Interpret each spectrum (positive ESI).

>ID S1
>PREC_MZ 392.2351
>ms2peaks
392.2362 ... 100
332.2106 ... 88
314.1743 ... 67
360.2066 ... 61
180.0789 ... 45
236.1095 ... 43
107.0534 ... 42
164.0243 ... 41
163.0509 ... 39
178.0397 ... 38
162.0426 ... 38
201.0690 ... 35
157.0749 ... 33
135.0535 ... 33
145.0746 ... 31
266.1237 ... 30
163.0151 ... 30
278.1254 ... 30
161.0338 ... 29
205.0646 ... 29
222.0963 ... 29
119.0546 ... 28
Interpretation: No confident formula. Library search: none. Elutes at 1.0 min.

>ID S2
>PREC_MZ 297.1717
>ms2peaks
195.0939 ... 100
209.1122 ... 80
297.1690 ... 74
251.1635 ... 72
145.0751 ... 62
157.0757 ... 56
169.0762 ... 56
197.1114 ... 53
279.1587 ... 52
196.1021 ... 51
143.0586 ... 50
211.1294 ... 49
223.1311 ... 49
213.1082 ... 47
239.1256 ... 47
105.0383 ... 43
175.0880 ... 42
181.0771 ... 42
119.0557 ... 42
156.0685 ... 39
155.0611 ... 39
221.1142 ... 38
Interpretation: Low-mass fragments fit 169.0762 C11H9N2+. No confident formula. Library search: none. Elutes at 1.8 min.

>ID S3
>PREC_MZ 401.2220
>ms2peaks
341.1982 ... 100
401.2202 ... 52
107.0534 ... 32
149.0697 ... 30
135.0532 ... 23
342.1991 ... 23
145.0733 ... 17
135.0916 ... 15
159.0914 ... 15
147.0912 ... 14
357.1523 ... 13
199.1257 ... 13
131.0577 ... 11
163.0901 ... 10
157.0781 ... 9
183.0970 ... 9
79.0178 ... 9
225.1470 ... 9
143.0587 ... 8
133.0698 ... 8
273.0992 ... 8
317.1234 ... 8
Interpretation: Low-mass fragments fit 135.0916 C8H11N2+, 79.0178 C5H3O+. No confident formula. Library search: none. Elutes at 2.3 min.

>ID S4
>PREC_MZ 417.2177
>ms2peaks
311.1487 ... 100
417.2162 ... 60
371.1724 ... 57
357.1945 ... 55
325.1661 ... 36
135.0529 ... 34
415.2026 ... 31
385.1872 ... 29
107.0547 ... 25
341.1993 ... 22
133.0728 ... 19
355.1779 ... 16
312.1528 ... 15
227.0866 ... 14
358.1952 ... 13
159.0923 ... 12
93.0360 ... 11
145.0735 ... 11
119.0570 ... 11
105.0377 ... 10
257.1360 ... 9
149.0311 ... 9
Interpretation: No confident formula. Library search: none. Elutes at 2.9 min.

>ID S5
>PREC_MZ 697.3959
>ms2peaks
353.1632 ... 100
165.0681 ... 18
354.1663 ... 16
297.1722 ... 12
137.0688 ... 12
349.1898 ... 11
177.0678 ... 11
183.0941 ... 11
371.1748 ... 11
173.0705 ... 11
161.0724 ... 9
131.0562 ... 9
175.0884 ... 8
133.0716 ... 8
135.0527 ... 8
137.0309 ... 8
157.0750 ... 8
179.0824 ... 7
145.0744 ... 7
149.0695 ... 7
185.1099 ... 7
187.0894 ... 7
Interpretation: Low-mass fragments fit 173.0705 C10H9N2O+. No confident formula. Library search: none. Elutes at 3.0 min.

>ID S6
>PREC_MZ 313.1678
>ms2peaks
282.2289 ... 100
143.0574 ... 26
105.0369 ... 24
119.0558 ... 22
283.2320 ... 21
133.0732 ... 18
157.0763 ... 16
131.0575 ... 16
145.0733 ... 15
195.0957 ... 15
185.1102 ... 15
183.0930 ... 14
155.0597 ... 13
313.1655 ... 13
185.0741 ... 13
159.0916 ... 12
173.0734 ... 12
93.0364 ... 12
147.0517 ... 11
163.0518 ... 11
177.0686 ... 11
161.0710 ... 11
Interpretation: No confident formula. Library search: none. Elutes at 3.1 min.

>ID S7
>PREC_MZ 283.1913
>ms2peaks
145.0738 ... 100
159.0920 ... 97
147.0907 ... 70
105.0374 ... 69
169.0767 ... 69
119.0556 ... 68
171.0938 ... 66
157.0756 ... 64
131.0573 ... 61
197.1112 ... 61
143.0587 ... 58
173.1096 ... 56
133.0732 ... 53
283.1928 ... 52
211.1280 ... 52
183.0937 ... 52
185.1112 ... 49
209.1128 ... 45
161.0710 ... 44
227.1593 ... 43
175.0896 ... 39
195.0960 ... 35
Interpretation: No confident formula. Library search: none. Elutes at 3.4 min.

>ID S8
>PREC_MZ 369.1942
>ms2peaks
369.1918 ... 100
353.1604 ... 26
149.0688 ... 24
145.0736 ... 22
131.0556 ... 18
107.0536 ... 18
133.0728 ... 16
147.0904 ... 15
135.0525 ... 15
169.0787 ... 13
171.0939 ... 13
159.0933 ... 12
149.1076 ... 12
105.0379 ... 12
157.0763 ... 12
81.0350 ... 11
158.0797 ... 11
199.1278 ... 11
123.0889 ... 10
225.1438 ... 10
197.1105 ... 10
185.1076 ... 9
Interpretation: Low-mass fragments fit 149.1076 C9H13N2+. No confident formula. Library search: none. Elutes at 3.7 min.

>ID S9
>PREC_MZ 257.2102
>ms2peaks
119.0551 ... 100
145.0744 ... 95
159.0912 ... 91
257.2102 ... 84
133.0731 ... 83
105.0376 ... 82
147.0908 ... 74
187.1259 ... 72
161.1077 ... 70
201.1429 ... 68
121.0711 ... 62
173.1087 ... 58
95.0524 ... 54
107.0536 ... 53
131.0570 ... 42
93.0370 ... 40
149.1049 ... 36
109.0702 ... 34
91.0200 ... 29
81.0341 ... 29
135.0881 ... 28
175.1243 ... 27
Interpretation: No confident formula. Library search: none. Elutes at 3.9 min.

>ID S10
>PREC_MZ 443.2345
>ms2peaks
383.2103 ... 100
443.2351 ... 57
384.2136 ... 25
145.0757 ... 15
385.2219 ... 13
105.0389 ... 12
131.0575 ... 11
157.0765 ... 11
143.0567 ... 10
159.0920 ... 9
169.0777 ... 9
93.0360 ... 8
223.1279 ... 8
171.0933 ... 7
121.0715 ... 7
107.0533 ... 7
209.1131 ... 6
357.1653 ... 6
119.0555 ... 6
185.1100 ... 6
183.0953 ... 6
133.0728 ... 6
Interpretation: No confident formula. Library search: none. Elutes at 4.3 min.

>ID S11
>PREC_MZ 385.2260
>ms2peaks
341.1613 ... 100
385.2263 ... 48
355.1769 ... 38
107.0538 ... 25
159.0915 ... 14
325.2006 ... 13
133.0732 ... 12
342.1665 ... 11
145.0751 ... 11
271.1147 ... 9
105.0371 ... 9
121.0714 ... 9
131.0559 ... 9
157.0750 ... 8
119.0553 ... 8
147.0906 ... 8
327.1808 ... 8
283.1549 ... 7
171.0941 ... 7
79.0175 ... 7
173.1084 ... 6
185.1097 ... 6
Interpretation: Low-mass fragments fit 79.0175 C5H3O+. No confident formula. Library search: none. Elutes at 4.4 min.

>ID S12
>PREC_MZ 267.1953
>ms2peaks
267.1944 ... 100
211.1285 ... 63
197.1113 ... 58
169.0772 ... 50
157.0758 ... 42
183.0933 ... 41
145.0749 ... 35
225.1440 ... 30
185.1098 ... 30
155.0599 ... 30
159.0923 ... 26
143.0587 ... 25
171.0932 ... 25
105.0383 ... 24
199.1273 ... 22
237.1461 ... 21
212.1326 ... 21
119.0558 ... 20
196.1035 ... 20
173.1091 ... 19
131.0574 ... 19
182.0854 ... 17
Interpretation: No confident formula. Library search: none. Elutes at 4.7 min.

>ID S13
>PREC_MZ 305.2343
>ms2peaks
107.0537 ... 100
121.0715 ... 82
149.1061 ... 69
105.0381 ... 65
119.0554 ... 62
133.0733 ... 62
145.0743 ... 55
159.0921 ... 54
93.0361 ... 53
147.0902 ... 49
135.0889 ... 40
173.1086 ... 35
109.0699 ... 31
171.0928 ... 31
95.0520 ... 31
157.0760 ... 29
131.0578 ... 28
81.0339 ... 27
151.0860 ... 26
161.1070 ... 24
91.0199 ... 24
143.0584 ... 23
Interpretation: Low-mass fragments fit 161.1070 C10H13N2+, 81.0339 C5H5O+. No confident formula. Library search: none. Elutes at 5.0 min.

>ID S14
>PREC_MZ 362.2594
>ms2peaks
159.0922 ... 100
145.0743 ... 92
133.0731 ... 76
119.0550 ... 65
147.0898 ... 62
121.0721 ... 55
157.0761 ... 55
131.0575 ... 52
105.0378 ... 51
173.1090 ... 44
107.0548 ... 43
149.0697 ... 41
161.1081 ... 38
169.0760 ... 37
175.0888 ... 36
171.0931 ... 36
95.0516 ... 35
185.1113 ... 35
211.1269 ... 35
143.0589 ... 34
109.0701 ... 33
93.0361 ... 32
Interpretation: No confident formula. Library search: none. Elutes at 5.1 min.

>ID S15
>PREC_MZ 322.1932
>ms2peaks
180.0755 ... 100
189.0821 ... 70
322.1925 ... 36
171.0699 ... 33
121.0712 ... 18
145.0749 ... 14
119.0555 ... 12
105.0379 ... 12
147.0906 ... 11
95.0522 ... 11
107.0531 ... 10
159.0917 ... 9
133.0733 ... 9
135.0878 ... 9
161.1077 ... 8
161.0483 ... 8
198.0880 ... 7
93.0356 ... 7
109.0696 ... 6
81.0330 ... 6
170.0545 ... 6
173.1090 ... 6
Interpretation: Low-mass fragments fit 161.1077 C10H13N2+, 81.0330 C5H5O+. No confident formula. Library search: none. Elutes at 5.7 min.

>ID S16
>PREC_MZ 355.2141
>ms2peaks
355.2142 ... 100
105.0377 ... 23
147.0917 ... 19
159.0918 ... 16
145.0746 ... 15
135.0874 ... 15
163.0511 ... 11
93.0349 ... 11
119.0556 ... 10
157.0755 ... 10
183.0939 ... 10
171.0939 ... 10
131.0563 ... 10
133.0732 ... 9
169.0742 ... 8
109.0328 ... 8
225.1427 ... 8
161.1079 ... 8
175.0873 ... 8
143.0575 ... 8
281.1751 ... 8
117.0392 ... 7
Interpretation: No confident formula. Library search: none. Elutes at 5.7 min.

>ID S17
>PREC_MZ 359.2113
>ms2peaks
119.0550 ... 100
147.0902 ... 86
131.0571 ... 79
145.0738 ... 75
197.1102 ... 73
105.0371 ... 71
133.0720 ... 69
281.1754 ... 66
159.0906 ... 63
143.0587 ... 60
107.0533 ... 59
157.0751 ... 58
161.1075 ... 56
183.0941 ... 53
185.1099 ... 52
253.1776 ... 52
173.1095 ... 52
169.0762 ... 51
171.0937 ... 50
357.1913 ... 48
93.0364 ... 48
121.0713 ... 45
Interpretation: Low-mass fragments fit 161.1075 C10H13N2+. No confident formula. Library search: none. Elutes at 5.8 min.

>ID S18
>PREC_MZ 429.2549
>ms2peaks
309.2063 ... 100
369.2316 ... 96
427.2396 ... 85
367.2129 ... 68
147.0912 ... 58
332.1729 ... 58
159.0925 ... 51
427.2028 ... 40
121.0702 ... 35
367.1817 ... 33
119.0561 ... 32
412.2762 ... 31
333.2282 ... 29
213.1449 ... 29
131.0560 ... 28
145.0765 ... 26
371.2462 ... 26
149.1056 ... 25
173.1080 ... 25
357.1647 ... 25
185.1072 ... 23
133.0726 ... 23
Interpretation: No confident formula. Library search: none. Elutes at 6.2 min.

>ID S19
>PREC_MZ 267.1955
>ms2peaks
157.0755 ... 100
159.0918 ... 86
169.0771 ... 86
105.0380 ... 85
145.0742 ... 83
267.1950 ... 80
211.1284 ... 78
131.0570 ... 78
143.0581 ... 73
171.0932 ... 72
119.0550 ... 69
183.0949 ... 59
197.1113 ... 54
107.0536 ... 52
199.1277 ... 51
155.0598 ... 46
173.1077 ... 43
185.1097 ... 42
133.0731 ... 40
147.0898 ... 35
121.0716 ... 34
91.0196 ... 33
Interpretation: No confident formula. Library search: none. Elutes at 6.4 min.

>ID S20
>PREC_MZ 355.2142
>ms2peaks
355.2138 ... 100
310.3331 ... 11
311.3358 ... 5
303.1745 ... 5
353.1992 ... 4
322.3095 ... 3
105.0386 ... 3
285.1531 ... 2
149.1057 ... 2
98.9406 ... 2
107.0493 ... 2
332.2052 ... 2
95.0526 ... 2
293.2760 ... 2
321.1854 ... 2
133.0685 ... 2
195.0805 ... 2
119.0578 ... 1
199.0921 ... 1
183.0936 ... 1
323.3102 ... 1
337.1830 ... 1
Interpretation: Low-mass fragments fit 107.0493 C7H7O+. No confident formula. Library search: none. Elutes at 6.8 min.

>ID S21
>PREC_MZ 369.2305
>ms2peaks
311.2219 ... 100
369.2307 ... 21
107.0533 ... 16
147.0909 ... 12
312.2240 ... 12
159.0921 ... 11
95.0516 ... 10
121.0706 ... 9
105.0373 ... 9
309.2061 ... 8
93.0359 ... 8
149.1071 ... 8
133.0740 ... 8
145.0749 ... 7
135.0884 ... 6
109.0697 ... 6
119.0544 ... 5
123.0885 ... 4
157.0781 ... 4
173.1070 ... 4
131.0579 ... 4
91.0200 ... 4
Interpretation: Low-mass fragments fit 149.1071 C9H13N2+. No confident formula. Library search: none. Elutes at 6.8 min.

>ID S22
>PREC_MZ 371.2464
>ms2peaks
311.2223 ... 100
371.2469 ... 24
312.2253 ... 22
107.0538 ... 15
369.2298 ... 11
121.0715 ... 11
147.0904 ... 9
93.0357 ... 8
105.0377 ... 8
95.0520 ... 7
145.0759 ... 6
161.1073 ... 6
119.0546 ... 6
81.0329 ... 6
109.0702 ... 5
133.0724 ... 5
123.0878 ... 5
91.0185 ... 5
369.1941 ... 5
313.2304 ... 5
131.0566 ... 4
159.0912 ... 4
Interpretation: Low-mass fragments fit 161.1073 C10H13N2+. No confident formula. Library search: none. Elutes at 6.8 min.

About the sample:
Sample origin: Lobophytum sp.
Instrument: maXis
Material: soft coral extract
Title: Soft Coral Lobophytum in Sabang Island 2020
Keywords: Soft Coral, Diterpene, Cembranoids
